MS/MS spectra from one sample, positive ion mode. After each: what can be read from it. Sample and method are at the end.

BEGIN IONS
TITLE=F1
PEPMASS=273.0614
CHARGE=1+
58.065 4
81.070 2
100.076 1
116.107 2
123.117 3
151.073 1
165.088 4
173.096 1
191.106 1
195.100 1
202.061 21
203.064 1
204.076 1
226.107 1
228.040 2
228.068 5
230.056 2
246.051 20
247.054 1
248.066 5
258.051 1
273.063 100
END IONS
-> Mass differences fit HCN to 246.051. Fragments with one fitting formula: 100.076 C5H10NO+, 81.070 C6H9+, 58.065 C3H8N+. Ranked ion formulas (unconfirmed): C12H9N4O4+ (score 0.13, explains 47%). It comes off at 2.6 min.

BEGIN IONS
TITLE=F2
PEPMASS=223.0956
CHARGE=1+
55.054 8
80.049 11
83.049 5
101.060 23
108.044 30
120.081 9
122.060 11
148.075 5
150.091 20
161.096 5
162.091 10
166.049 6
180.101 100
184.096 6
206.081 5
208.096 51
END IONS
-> Ion formula C12H15O4+; adduct and structure open. A better scan would help confirm this. Some main peaks are unassigned, so the spectrum may be mixed. It comes off at 2.8 min.

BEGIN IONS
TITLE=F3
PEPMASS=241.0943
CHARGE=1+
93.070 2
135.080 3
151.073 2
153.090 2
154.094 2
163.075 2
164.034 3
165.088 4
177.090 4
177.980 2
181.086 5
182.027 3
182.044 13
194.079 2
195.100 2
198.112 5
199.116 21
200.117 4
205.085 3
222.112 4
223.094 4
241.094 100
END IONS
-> Ion formula C12H14N2NaO2+; adduct and structure open. This ion alone may not settle the call. It comes off at 2.5 min.

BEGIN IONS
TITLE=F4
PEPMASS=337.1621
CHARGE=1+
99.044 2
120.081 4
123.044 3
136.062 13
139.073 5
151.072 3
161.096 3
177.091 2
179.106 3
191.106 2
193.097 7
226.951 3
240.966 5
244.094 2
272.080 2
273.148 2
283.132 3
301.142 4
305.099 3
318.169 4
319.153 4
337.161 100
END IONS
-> Mass differences fit H2O to 319.153, 2 H2O to 301.142. Fragments with one fitting formula: 136.062 C5H6N5+, 123.044 C7H7O2+, 120.081 C8H10N+, 99.044 C5H7O2+. It comes off at 2.6 min.

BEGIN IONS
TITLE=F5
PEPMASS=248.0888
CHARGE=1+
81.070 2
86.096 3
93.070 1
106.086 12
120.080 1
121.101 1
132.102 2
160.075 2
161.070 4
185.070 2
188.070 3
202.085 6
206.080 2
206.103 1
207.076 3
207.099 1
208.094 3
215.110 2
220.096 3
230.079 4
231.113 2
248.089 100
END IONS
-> Ion C11H15NNaO4+, likely [M+Na]+ of C11H15NO4; structure open. A better scan would help confirm this. It comes off at 2.7 min.
Annotated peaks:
  81.070 C6H9+
  86.096 C5H12N+
  93.070 C7H9+
  106.086 C4H12NO2+
  120.080 C8H10N+
  160.075 C10H10NO+ (CH5NaO3 lost)
  188.070 C11H10NO2+ (H5NaO2 lost)
  206.080 C11H12NO3+ (H3NaO lost)
  230.079 C11H13NNaO3+ (H2O lost)
  248.089 precursor

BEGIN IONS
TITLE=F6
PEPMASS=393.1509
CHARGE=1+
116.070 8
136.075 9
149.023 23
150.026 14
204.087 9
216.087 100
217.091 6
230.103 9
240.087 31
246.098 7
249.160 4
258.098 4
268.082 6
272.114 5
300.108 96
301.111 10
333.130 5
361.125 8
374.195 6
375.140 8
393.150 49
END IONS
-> [M+H]+ of C16H20N6O6; best candidate, uncertain: COC(=O)NC(C(=O)OC)C(O)Cc1c(C)nc2n(C)c3nc[nH]c3c(=O)n12. Class: Carboxylic acids and derivatives. It comes off at 2.7 min.
Annotated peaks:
  116.070 C5H10NO2+
  136.075 C8H10NO+
  149.023 C8H5O3+
  204.087 C9H10N5O+
  216.087 C10H10N5O+
  230.103 C11H12N5O+
  240.087 C12H10N5O+
  249.160 C14H21N2O2+
  258.098 C12H12N5O2+
  268.082 C13H10N5O2+
  272.114 C13H14N5O2+
  300.108 C14H14N5O3+ (C2H7NO3 lost)
  333.130 C14H17N6O4+ (C2H4O2 lost)
  361.125 C15H17N6O5+ (CH4O lost)
  375.140 C16H19N6O5+ (H2O lost)
  393.150 precursor
Structure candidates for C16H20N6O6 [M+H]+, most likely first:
  COC(=O)NC(C(=O)OC)C(O)Cc1c(C)nc2n(C)c3nc[nH]c3c(=O)n12: 0.65
  COC(=O)NC(CC(O)c1c(C)nc2n(C)c3nc[nH]c3c(=O)n12)C(=O)OC (in silico): 0.03
  something else: 0.32

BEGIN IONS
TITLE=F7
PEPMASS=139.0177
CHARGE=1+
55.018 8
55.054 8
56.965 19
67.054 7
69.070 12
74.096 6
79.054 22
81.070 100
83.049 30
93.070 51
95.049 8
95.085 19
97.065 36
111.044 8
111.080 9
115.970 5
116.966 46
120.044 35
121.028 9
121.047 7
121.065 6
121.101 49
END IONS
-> Fragments with one fitting formula: 55.054 C4H7+. It comes off at 2.8 min.

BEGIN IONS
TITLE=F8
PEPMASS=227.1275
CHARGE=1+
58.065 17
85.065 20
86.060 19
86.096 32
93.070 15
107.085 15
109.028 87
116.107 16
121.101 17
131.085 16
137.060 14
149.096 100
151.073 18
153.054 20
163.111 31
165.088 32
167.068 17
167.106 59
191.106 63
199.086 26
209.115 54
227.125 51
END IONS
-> Mass differences fit 2 H2O to 191.106, C2H4O2 to 167.106, CH2O2 + H2O to 163.111. Fragments with one fitting formula: 163.111 C11H15O+, 153.054 C8H9O3+, 149.096 C10H13O+, 137.060 C8H9O2+, 116.107 C6H14NO+, 109.028 C6H5O2+, 107.085 C8H11+, 93.070 C7H9+, 86.096 C5H12N+, 85.065 C5H9O+, 58.065 C3H8N+. It comes off at 2.7 min.

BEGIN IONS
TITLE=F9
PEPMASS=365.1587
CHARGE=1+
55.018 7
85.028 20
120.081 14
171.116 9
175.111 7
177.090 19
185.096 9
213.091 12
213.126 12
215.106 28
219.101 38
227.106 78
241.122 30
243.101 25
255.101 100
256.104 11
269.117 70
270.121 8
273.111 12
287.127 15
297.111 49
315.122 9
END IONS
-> Mass differences fit C6H10O4 to 219.101. Ranked ion formulas (unconfirmed): C19H25O7+ (score 0.87, explains 90%). The first would be C19H24O7 as [M+H]+. Assuming C19H25O7+: assigned ions: 315.122 C18H19O5+, 297.111 C18H17O4+, 287.127 C17H19O4+, 273.111 C16H17O4+, 269.117 C17H17O3+, 255.101 C16H15O3+, 243.101 C15H15O3+, 241.122 C16H17O2+, 227.106 C15H15O2+, 219.101 C13H15O3+, 215.106 C14H15O2+, 213.126 C15H17O+, 213.091 C14H13O2+, 185.096 C13H13O+, 177.090 C11H13O2+, 175.111 C12H15O+, 171.116 C13H15+, 85.028 C4H5O2+, 55.018 C3H3O+. It comes off at 2.8 min.

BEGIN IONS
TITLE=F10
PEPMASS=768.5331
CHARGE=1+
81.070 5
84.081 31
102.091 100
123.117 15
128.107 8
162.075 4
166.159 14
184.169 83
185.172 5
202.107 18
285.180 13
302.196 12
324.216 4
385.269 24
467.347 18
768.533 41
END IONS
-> Fragments with one fitting formula: 166.159 C11H20N+, 128.107 C7H14NO+, 123.117 C9H15+, 102.091 C5H12NO+, 84.081 C5H10N+. It comes off at 2.6 min.

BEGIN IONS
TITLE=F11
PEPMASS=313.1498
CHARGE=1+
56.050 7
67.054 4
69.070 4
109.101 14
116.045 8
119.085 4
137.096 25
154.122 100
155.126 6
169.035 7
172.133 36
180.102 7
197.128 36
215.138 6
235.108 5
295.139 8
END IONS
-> Ion C13H21N4O5+, likely [M+H]+ of C13H20N4O5; structure open. It comes off at 2.7 min.
Annotated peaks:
  56.050 C3H6N+
  67.054 C5H7+
  69.070 C5H9+
  109.101 C8H13+
  116.045 C3H6N3O2+
  119.085 C9H11+
  137.096 C9H13O+
  154.122 C9H16NO+
  169.035 C5H5N4O3+
  172.133 C9H18NO2+
  180.102 C10H14NO2+
  197.128 C10H17N2O2+
  215.138 C10H19N2O3+ (C3H2N2O2 lost)
  235.108 C12H15N2O3+ (CH6N2O2 lost)
  295.139 C13H19N4O4+ (H2O lost)

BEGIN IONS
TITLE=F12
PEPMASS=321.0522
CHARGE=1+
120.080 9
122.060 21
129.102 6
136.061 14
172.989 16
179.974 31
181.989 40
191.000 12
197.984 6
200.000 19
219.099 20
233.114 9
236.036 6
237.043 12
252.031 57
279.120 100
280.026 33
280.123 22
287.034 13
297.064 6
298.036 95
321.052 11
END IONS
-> Likely iron adduct ion: FeC13H17N2O4+. It comes off at 2.7 min.

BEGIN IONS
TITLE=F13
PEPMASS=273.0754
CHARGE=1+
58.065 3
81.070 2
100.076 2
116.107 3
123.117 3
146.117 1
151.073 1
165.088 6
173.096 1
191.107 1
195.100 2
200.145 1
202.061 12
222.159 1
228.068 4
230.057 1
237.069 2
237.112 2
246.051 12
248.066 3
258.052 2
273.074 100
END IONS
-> Best ion formula, uncertain: C15H13O5+. A better scan would help confirm this. It comes off at 2.6 min.

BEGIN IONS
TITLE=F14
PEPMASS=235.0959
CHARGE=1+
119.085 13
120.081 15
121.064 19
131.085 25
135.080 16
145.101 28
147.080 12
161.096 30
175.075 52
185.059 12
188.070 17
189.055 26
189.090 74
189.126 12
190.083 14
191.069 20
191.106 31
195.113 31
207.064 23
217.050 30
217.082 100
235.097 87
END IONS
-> Mass differences fit CO2 to 191.106, CH2O2 to 189.090, C2H4O2 to 175.075, C2H2O3 to 161.096. Fragments with one fitting formula: 145.101 C11H13+, 135.080 C9H11O+, 131.085 C10H11+, 121.064 C8H9O+, 119.085 C9H11+. It comes off at 2.6 min.

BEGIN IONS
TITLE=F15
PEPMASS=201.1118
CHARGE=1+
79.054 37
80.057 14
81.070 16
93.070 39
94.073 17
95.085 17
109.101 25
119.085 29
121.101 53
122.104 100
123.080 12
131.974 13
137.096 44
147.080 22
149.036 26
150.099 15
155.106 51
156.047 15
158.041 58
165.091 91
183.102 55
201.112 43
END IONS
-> Ion C10H17O4+, likely [M+H]+ of C10H16O4; structure open. It comes off at 2.7 min.
Annotated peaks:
  79.054 C6H7+
  81.070 C6H9+
  93.070 C7H9+
  95.085 C7H11+
  109.101 C8H13+ (C2H4O4 lost)
  119.085 C9H11+ (CH6O4 lost)
  123.080 C8H11O+ (C2H6O3 lost)
  137.096 C9H13O+ (CH2O2 + H2O lost)
  147.080 C10H11O+ (3 H2O lost)
  155.106 C9H15O2+ (CH2O2 lost)
  165.091 C10H13O2+ (2 H2O lost)
  183.102 C10H15O3+ (H2O lost)
  201.112 precursor

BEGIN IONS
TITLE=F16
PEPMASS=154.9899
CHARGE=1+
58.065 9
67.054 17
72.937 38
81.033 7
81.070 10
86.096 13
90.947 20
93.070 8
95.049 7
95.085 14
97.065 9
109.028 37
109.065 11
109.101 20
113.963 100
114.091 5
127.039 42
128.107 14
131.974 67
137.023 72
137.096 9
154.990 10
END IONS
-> Likely iron adduct ion: FeC4H7N2O+. It comes off at 2.7 min.

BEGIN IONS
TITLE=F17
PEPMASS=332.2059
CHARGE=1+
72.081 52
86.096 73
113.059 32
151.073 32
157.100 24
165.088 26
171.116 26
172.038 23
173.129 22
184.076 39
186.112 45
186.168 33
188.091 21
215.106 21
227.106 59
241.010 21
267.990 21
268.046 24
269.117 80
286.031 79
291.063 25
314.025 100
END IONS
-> Likely calcium adduct ion: CaC11H33N4O3Na+. It comes off at 2.6 min.

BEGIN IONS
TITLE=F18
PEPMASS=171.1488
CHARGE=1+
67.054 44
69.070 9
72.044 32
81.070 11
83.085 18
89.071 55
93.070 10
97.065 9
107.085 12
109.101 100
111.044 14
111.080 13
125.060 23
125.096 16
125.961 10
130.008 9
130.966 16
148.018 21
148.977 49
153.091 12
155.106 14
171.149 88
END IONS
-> Ion C9H19N2O+, likely [M+H]+ of C9H18N2O; structure open. It comes off at 2.8 min.
Annotated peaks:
  67.054 C5H7+
  69.070 C5H9+
  72.044 C3H6NO+ (C6H13N lost)
  81.070 C6H9+ (C3H10N2O lost)
  83.085 C6H11+ (C3H8N2O lost)
  89.071 C3H9N2O+ (C6H10 lost)
  93.070 C7H9+ (C2H10N2O lost)
  97.065 C6H9O+ (C3H10N2 lost)
  107.085 C8H11+ (CH8N2O lost)
  109.101 C8H13+ (CH6N2O lost)
  111.080 C7H11O+ (C2H8N2 lost)
  125.096 C8H13O+ (CH6N2 lost)
  171.149 precursor

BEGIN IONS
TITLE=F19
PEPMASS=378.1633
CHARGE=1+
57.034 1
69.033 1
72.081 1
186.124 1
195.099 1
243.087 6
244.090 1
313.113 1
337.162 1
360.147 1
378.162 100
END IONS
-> Best ion formula, uncertain: C16H25N3NaO6+. This ion alone may not settle the call. It comes off at 2.7 min.

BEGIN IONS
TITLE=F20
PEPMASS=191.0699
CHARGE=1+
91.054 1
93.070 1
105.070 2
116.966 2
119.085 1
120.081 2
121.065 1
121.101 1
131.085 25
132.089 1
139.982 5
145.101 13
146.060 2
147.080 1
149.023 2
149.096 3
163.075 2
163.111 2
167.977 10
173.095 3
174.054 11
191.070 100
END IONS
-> Ion formula C11H11O3+; adduct and structure open. A better scan would help confirm this. It comes off at 2.7 min.

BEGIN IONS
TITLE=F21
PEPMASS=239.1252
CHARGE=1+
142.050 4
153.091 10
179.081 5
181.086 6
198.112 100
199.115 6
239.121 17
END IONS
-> Ion formula C11H20NaO4+; adduct and structure open. This ion alone may not settle the call. Some main peaks are unassigned, so the spectrum may be mixed. It comes off at 2.7 min.

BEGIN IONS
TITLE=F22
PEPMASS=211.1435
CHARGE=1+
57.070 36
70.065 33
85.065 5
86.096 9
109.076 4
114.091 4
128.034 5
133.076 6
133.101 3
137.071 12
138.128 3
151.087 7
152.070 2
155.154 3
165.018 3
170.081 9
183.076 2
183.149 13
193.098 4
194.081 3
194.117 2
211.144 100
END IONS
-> Tentatively Cyclo(proline-leucine), CC(C)CC1NC(=O)C2CCCN2C1=O or a related isomer (C11H18N2O2, [M+H]+). It comes off at 2.6 min.
Annotated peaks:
  57.070 C4H9+
  70.065 C4H8N+
  85.065 C5H9O+
  86.096 C5H12N+
  109.076 C6H9N2+
  114.091 C6H12NO+ (C5H7NO lost)
  133.076 C8H9N2+ (C3H10O2 lost)
  137.071 C7H9N2O+ (C4H10O lost)
  138.128 C9H16N+ (C2H3NO2 lost)
  151.087 C8H11N2O+ (C3H8O lost)
  152.070 C8H10NO2+ (C3H9N lost)
  155.154 C9H19N2+ (C2O2 lost)
  183.149 C10H19N2O+ (CO lost)
  194.117 C11H16NO2+ (NH3 lost)
  211.144 precursor
Structure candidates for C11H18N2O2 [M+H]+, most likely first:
  Cyclo(proline-leucine), CC(C)CC1NC(=O)C2CCCN2C1=O: 0.38
  something else: 0.62

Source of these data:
Species: Alternaria
Mass spectrometer: Q Exactive
Study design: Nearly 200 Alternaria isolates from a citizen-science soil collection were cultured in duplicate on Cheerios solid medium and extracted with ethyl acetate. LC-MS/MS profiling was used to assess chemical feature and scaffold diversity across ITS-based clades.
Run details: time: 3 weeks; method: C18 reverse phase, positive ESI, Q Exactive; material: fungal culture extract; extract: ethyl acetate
Dataset: Chemical and Genetic Fungal Diversity
Keywords: LCMS, ALTERNARIA
